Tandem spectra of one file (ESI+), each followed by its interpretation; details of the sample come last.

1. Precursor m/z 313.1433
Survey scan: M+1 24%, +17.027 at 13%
strong (>30%): 91.055 [C7H7+] 149.024 [C8H5O3+ (loss of C11H16O)]
medium (5-30%): 193.135
weak (<5%): 76.012 84.901 148.924
Annotation: [M+H]+ of C19H20O4; probably Benzyl butyl phthalate, CCCCOC(=O)c1ccccc1C(=O)OCc1ccccc1 or a near isomer. Confidence 0.86. Retention 150 s. Energy setting: 35.
Possible structures for C19H20O4 [M+H]+ (probability): 0.86 Benzyl butyl phthalate, CCCCOC(=O)c1ccccc1C(=O)OCc1ccccc1 | 0.14 something else

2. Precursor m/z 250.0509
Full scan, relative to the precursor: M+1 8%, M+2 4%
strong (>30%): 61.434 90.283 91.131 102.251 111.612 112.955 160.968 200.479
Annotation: Ion formula probably C7H17KNO4S+. Another ion of the same compound would help confirm this. Some main peaks are unassigned, so the spectrum may be mixed. Retention 150 s. Energy setting: 35.

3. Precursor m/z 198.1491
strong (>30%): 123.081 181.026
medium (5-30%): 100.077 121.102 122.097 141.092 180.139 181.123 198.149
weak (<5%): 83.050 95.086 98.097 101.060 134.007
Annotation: Composition C11H20NO2+; not identified further. Some main peaks are unassigned, so the spectrum may be mixed. The spectrum may be mixed. Retention 155 s. Energy setting: 35.

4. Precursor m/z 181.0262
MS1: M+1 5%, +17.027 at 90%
strong (>30%): 181.027 [C5H10O5P+ precursor]
medium (5-30%): 71.050 [C4H7O+ (loss of CH3O4P)] 83.050 [C5H7O+ (loss of H3PO4)] 98.985 [H4O4P+ (loss of C5H6O)] 123.081 151.016 [C4H8O4P+ (loss of CH2O)]
Annotation: Ion formula probably C5H10O5P+. Confidence 0.71. Retention 148 s. Energy setting: 35.

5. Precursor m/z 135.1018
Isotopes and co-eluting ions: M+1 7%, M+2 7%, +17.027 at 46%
strong (>30%): 73.066 [C4H9O+ (loss of C2H6O2)]
medium (5-30%): 59.050 [C3H7O+ (loss of C3H8O2)] 87.056 89.060 [C4H9O2+ (loss of C2H6O)] 95.870 99.978 117.067
Annotation: [M+H]+ of C6H14O3; a weak lead is 2-(2-Ethoxyethoxy)ethanol, CCOCCOCCO or something close to it. Likely class: Organooxygen compounds. Confidence 0.52. Retention 152 s. Energy setting: 35.
Possible structures for C6H14O3 [M+H]+ (probability): 0.47 2-(2-Ethoxyethoxy)ethanol, CCOCCOCCO | 0.53 something else

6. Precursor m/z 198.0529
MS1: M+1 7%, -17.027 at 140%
strong (>30%): 181.027 [C5H10O5P+ (loss of NH3)]
medium (5-30%): 123.081
weak (<5%): 83.050 98.098 98.985 100.077 101.061 103.908 121.102 122.097 141.092 180.139 181.123
Annotation: Ion formula probably C5H13NO5P+. The call may need more than this one scan. Confidence 0.81. Retention 155 s. Energy setting: 35.
Possible structures for C5H9O5P [M+NH4]+ (probability): 0.20 O=P12OCC(CO)(CO1)CO2 | 0.80 something else

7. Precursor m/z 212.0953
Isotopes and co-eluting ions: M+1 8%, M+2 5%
strong (>30%): 212.095 [C7H18NO4S+ precursor]
medium (5-30%): 72.082 [C4H10N+ (loss of C3H8O4S)] 90.092 [C4H12NO+ (loss of C3H6O3S)] 123.011 [C3H7O3S+ (loss of C4H11NO)]
weak (<5%): 58.066 59.050 168.069 [C5H14NO3S+ (loss of C2H4O)]
Annotation: Composition C7H18NO4S+; not identified further. Likely class: Organic sulfonic acids and derivatives. Confidence 1.00. Retention 157 s. Energy setting: 35.
Possible structures for C7H17NO4S [M+H]+ (probability): 0.30 C[N+](C)(CCO)CCCS(=O)(=O)[O-] | 0.70 something else

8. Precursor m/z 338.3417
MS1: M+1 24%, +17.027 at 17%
strong (>30%): 69.071 [C5H9+] 71.086 [C5H11+] 81.071 [C6H9+] 83.086 [C6H11+] 95.086 [C7H11+] 97.102 [C7H13+] 107.086 [C8H11+] 109.102 [C8H13+] 111.117 [C8H15+] 121.102 [C9H13+] 135.117 [C10H15+] 149.133 [C11H17+ (loss of C11H27NO)]
medium (5-30%): 57.071 [C4H9+] 100.076 [C5H10NO+]
Annotation: C22H44NO+; most likely C22H43NO as [M+H]+. No structure assigned. Likely class: Fatty Acyls. Confidence 0.94. Retention 152 s. Energy setting: 35.

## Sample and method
Source: Mus musculus
Acquired on: Thermo Q Exactive Orbitrap
Material: primary NK cells from spleen
Treatment: IL-2 and IL-15 stimulation
Dataset: Primary human and mouse NK cell metabolomics
Accession: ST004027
